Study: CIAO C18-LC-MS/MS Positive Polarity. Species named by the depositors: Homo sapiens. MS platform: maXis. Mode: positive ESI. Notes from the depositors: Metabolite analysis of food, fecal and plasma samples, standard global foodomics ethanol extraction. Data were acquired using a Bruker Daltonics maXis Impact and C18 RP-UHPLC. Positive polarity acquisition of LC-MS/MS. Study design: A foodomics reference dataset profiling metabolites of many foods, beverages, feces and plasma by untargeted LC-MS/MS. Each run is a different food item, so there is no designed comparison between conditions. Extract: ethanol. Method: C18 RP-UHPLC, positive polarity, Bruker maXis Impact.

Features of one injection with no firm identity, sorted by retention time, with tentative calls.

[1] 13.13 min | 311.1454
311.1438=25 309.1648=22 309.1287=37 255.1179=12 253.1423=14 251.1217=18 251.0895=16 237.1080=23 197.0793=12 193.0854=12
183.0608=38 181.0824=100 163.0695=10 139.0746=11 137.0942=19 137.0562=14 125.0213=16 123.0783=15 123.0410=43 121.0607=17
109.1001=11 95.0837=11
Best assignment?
Mass differences fit C2H4O2 to 251.1217. Best ion formula, uncertain: C14H24NaO6+. The call may need more than this one scan. Estimated probability 0.60.

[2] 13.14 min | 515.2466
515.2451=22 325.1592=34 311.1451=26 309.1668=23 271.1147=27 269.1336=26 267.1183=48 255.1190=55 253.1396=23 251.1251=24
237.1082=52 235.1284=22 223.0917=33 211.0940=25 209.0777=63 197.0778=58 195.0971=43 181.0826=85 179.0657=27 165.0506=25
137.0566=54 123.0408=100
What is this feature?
Best ion formula, uncertain: C21H35N6O9+. The call may need more than this one scan. Estimated probability 0.77.

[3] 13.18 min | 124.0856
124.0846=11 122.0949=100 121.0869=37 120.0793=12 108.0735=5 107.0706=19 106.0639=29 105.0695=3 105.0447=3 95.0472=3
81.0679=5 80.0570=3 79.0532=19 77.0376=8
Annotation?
Low-mass fragments fit 79.0532 C6H7+, 77.0376 C6H5+. No confident formula. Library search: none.

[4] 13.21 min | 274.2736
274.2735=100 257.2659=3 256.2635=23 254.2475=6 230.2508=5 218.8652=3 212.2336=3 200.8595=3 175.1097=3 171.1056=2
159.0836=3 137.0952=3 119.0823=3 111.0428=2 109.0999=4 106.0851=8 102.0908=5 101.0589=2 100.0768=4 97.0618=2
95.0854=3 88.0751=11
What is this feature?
Ion C16H36NO2+, likely [M+H]+ of C16H35NO2; structure open.

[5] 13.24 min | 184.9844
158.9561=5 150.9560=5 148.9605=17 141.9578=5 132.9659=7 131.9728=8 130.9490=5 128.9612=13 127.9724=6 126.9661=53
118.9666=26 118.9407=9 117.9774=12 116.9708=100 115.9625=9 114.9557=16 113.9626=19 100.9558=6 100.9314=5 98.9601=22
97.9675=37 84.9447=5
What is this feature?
Reads as inorganic or metal-containing ion. Estimated probability 0.80.

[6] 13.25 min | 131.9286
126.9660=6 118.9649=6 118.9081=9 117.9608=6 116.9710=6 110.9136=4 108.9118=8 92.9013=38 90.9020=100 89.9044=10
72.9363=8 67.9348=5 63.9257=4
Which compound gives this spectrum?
Reads as inorganic or metal-containing ion. Estimated probability 0.80.

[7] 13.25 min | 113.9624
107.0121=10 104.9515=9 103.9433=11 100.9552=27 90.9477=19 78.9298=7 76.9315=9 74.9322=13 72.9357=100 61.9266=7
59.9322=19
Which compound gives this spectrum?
Reads as inorganic or metal-containing ion. Estimated probability 0.80.

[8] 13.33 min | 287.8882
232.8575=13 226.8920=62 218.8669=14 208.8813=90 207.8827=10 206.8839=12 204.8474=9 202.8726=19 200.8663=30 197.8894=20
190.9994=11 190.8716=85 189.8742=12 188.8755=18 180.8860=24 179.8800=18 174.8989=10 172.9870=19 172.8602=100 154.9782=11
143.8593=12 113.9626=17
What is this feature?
Reads as inorganic or metal-containing ion. Estimated probability 0.80.

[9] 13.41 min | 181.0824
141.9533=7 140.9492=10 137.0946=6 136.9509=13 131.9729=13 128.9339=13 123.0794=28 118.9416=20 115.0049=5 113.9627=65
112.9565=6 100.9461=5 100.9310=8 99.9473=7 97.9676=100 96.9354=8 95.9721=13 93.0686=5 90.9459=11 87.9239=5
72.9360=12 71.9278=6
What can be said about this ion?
Reads as inorganic or metal-containing ion. Estimated probability 0.80.
